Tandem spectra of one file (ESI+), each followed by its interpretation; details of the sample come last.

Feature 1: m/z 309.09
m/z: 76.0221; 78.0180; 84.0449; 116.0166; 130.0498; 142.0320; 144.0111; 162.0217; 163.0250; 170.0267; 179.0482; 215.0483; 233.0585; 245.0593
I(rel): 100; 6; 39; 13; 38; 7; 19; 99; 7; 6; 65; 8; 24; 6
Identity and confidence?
By mass alone: 130.0498 C5H8NO3+, 84.0449 C4H6NO+. Formula: undetermined. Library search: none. RT = 222 s

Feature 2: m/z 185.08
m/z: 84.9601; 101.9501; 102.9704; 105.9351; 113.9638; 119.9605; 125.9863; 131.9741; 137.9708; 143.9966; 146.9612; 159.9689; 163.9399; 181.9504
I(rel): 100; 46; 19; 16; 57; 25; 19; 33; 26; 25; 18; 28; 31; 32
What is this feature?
Likely inorganic or metal-containing ion. A better scan would help confirm this. (p = 0.78). RT = 442 s

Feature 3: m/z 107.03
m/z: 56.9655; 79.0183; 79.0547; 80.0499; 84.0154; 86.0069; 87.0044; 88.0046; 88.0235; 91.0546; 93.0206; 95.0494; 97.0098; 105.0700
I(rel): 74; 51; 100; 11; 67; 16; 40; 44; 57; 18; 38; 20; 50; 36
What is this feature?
Formula: undetermined. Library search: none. RT = 368 s

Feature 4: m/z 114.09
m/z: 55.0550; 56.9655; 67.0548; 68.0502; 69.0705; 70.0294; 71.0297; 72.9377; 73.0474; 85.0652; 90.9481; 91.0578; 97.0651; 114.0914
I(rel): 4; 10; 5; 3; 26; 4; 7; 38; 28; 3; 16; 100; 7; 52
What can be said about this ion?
By mass alone: 97.0651 C6H9O+, 69.0705 C5H9+. Formula: undetermined. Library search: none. RT = 338 s

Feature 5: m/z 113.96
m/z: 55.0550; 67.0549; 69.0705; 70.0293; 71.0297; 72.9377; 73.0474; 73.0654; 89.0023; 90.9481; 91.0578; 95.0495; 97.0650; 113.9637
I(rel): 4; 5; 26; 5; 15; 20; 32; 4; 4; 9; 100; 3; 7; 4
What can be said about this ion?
Formula: undetermined. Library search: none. RT = 451 s

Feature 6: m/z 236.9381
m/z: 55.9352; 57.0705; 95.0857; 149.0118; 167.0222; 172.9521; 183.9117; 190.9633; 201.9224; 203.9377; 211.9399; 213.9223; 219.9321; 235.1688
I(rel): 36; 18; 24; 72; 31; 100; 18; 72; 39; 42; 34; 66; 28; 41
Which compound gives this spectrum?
Formula: undetermined. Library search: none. RT = 307 s

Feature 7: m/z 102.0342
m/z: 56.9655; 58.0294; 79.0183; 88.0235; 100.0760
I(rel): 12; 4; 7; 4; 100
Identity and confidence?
Formula: undetermined. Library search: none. RT = 326 s

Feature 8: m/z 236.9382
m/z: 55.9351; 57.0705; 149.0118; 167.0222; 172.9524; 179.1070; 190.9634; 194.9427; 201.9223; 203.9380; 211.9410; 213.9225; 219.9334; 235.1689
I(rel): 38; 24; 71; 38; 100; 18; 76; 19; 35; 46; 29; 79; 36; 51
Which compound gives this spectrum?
Formula: undetermined. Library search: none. RT = 409 s

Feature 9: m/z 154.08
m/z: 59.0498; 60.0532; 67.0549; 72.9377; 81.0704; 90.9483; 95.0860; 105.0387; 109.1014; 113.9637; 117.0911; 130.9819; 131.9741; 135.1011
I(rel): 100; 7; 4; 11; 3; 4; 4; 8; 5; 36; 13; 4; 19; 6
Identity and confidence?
Formula: undetermined. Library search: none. RT = 494 s

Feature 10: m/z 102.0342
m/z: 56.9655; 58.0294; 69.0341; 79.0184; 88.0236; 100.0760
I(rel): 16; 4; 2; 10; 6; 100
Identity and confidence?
Formula: undetermined. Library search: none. RT = 217 s

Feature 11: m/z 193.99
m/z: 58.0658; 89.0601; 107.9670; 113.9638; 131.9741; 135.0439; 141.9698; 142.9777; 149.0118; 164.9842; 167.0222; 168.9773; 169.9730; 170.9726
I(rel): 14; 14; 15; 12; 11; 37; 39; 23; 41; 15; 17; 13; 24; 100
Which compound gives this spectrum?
Likely inorganic or metal-containing ion. (p = 0.80). RT = 274 s

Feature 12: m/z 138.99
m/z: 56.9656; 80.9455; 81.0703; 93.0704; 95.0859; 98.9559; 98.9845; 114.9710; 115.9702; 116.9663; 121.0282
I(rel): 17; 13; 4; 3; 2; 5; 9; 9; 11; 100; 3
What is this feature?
Likely inorganic or metal-containing ion. (p = 0.80). RT = 288 s

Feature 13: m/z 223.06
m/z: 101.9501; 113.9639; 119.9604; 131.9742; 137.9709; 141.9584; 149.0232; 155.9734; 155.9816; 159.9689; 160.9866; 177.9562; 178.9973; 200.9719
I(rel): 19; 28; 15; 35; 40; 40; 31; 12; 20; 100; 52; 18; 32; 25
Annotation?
Likely metal adduct ion. (p = 0.53). RT = 212 s

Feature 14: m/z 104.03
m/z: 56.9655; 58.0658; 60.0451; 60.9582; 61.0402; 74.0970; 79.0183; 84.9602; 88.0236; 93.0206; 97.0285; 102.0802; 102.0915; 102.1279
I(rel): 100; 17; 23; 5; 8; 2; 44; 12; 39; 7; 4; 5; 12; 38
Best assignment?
Formula: undetermined. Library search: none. RT = 397 s

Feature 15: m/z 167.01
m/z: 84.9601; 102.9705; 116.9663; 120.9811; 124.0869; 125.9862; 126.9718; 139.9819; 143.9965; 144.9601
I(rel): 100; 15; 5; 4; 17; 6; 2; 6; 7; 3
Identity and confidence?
Probably not a sample metabolite as such: calcium adduct ion, CaC5H7N2O2+. (p = 0.89). RT = 339 s

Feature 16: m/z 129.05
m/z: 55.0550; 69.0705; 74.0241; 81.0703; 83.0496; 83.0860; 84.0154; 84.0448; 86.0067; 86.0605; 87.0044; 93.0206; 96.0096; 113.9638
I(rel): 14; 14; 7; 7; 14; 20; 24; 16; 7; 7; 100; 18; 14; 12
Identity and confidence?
By mass alone: 69.0705 C5H9+. Formula: undetermined. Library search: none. RT = 224 s

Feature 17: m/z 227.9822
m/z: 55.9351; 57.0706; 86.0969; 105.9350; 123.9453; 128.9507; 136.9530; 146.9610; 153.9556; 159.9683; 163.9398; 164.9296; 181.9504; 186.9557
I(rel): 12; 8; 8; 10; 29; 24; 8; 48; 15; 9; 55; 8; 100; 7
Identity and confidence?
Likely inorganic or metal-containing ion. (p = 0.80). RT = 508 s

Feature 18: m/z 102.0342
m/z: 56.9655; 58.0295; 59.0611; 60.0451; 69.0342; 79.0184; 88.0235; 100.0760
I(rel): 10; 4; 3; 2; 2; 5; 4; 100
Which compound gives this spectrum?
Formula: undetermined. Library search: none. RT = 482 s

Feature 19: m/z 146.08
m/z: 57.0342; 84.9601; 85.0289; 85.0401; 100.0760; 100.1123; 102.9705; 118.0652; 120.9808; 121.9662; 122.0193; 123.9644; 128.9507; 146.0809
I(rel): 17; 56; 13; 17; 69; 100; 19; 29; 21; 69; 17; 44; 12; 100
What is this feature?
By mass alone: 100.0760 C5H10NO+, 85.0401 C3H5N2O+, 85.0289 C4H5O2+, 57.0342 C3H5O+. Formula: undetermined. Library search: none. RT = 458 s

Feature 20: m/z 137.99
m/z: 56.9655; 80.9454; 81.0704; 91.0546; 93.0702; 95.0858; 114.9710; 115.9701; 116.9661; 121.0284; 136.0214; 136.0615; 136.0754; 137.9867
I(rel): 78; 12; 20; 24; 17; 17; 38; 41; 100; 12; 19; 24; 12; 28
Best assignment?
Formula: undetermined. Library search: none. RT = 210 s

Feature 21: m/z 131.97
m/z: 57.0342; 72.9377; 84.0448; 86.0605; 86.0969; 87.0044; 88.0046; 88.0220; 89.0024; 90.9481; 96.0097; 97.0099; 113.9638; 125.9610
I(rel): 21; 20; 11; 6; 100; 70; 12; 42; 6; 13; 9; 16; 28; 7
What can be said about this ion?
Formula: undetermined. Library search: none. RT = 274 s

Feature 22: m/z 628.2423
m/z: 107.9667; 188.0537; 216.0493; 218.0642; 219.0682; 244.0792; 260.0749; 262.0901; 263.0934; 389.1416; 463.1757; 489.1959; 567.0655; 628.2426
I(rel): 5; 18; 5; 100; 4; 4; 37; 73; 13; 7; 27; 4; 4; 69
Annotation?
Formula: undetermined. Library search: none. RT = 470 s

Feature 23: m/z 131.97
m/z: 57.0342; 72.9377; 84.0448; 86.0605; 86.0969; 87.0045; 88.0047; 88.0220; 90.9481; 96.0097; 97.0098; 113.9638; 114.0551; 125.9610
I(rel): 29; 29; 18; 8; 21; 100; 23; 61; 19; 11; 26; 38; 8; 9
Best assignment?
Formula: undetermined. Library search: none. RT = 358 s

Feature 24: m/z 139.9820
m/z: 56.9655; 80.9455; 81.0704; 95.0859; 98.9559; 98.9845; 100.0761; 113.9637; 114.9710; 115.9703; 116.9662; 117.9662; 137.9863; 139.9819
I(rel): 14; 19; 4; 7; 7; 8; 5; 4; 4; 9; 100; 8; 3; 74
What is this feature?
Formula: undetermined. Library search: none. RT = 234 s

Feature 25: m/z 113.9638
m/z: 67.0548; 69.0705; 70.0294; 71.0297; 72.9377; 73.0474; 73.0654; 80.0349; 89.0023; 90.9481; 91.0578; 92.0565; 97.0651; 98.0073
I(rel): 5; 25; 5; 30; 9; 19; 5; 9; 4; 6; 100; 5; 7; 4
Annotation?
Formula: undetermined. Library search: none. RT = 502 s

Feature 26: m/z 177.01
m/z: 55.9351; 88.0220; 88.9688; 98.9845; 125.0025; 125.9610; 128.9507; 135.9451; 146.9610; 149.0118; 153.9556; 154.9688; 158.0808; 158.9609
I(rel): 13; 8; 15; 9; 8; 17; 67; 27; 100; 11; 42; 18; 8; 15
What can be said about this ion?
Likely inorganic or metal-containing ion. (p = 0.80). RT = 276 s

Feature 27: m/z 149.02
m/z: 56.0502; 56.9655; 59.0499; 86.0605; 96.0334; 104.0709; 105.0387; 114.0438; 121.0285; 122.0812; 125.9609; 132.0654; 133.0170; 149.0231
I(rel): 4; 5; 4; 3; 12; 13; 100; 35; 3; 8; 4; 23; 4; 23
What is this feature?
Formula: undetermined. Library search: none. RT = 481 s

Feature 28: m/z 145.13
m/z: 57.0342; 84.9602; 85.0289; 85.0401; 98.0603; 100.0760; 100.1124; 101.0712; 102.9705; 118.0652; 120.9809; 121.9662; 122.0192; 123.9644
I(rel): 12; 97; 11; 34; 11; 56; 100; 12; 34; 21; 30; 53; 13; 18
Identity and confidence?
Formula: undetermined. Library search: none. RT = 484 s

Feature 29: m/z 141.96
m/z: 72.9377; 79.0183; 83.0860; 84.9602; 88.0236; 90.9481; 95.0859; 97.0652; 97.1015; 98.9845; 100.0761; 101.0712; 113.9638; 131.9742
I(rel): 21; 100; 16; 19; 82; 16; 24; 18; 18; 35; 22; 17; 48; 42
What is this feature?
Formula: undetermined. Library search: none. RT = 194 s

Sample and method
Sample origin: Nostoc punctiforme
Acquired on: Q Exactive
Preparation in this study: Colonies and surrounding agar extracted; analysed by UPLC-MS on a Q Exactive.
Sample metadata: medium: BG110 agar (no nitrogen); genotype: pks2 knockout; extract: colony and surrounding agar; strain: ATCC 29133 (PCC 73102)
Dataset: Nostoc punctiforme ATCC 29133
MassIVE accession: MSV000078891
